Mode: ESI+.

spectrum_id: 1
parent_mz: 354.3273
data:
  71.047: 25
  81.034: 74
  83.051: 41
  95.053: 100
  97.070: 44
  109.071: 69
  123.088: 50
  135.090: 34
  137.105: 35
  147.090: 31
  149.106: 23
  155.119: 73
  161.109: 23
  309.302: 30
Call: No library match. No formula scored well. Mass differences fit CH3NO to 309.302. Retention 403 s.

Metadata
Sample origin: Rivulariaceae (cyanobacteria)
Acquired on: maXis
Study design: Extracts and solid-phase extraction (SPE) fractions of cyanobacteria (Rivulariaceae) were analysed by LC-MS/MS for molecular networking. The runs include crude extracts, SPE fractions, methanol blanks and QC samples; no treatment comparison is designed.
Method: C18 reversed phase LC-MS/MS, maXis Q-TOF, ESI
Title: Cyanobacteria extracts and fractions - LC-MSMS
